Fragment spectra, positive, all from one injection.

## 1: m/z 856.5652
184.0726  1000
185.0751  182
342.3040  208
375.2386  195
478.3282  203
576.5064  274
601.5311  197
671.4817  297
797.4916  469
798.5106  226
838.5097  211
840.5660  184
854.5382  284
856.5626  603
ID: Tentative composition C44H84NNaO11P+. Another ion of the same compound would help confirm this. Confidence 0.65. Retention 8.0 min.
Fragment ions: m/z 856.5626 C44H84NNaO11P+ precursor; m/z 797.4916 C41H75NaO11P+ (C3H9N lost)

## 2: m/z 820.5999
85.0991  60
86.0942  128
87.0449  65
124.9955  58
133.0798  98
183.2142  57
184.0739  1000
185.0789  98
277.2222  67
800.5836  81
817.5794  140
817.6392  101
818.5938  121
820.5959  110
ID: Tentatively the lipid PC 36:1;O2 (C44H86NO10P, [M+H]+). Confidence 0.58. Retention 10.4 min.
Fragment ions: m/z 820.5959 C44H87NO10P+ precursor; m/z 87.0449 C4H7O2+

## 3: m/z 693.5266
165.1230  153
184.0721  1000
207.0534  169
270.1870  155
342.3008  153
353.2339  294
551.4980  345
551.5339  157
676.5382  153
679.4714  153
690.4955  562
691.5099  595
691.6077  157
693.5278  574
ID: No confident match or formula. Retention 10.1 min.

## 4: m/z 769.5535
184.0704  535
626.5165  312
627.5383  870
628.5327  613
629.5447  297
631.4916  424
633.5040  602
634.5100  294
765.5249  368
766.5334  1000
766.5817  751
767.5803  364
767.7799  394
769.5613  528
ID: Precursor loses C2H8NO4P to 628.5327. Retention 11.7 min.

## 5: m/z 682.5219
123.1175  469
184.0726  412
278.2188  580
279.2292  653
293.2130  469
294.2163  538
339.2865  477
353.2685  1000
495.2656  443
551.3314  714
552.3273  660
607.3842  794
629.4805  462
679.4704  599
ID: Fragments with one fitting formula: 123.1175 C9H15+. Retention 9.4 min.

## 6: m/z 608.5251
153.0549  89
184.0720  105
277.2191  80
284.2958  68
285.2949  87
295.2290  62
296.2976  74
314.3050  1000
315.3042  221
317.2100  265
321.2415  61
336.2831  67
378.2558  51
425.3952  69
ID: Tentative composition C37H70NO5+. Confidence 0.58. Retention 7.2 min.
Fragment ions: m/z 425.3952 C27H53O3+ (C10H17NO2 lost); m/z 321.2415 C20H33O3+; m/z 317.2100 C20H29O3+; m/z 315.3042 C23H39+; m/z 314.3050 C19H40NO2+; m/z 284.2958 C18H38NO+; m/z 153.0549 C8H9O3+

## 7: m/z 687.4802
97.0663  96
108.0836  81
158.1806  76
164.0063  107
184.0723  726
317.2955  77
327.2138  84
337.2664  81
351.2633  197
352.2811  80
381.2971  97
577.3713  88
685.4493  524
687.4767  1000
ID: Not annotated. Retention 9.2 min.

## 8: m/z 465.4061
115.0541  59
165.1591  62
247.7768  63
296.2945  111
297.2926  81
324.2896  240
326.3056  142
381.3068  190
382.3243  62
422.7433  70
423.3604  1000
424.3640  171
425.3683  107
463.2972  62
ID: Precursor loses C3H6 to 423.3604. Fragments with one fitting formula: 115.0541 C9H7+. Tentative formulas, best first: C28H53N2O3+ (score 0.39, explains 58%). Retention 10.3 min.

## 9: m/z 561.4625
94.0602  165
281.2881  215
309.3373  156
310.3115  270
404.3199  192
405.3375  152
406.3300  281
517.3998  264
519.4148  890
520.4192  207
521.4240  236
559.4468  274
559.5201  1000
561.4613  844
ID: Precursor loses C3H6 to 519.4148. Retention 10.5 min.

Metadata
Species named by the depositors: Homo sapiens
MS platform: maXis
Preparation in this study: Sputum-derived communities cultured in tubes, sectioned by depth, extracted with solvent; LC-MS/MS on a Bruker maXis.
Material: sputum culture section
Treatment: tobramycin
Dataset: 3D WinCF Tubes
